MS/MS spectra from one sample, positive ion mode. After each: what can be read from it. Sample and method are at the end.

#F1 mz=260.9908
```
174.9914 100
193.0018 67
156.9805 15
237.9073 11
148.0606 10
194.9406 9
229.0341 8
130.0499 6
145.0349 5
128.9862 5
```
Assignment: Precursor loses C3H2O3 to 174.9914. No formula scored well. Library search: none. Retention 0.9 min.

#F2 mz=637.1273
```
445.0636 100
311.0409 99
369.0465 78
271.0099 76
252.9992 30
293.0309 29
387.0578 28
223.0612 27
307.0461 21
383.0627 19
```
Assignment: No formula scored well. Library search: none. Retention 1.3 min.

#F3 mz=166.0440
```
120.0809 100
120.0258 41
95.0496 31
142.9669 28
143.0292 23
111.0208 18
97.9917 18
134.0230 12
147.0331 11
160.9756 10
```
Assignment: Small ions: 95.0496 C6H7O+. No formula scored well. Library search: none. Retention 1.4 min.

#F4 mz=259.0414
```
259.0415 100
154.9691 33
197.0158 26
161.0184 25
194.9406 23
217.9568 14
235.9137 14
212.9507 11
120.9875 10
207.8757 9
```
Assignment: Reads as inorganic or metal-containing ion. Retention 1.5 min.

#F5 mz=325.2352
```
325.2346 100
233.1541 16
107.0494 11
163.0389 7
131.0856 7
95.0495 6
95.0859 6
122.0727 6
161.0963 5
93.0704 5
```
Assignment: Likely formula C17H34O4 ([M+Na]+, ion C17H34NaO4+). This ion alone may not settle the call. Retention 5.2 min.

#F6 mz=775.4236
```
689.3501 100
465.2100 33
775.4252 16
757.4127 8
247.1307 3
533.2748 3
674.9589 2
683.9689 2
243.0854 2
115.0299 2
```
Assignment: Likely formula C40H64O13 ([M+Na]+, ion C40H64NaO13+). Retention 6.4 min.

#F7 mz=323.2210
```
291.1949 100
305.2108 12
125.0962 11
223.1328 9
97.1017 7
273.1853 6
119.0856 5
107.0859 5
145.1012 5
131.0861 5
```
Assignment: Precursor loses H2O to 305.2108, CH4O to 291.1949. Assigned ions: 305.2108 C19H29O3+, 273.1853 C18H25O2+, 223.1328 C13H19O3+, 125.0962 C8H13O+, 119.0856 C9H11+, 97.1017 C7H13+. The ion is C19H31O4+. Retention 6.7 min.

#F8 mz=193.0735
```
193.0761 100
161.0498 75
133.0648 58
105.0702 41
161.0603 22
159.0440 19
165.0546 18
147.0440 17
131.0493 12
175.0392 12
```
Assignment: No formula scored well. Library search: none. Retention 15.0 min.

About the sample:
Species: Stachytarpheta cayennensis
Mass spectrometer: Q Exactive
Material: plant
Latitude and longitude as deposited: 21.62 N, 158.02 W
Extract: methanol-water (4:1)
Method: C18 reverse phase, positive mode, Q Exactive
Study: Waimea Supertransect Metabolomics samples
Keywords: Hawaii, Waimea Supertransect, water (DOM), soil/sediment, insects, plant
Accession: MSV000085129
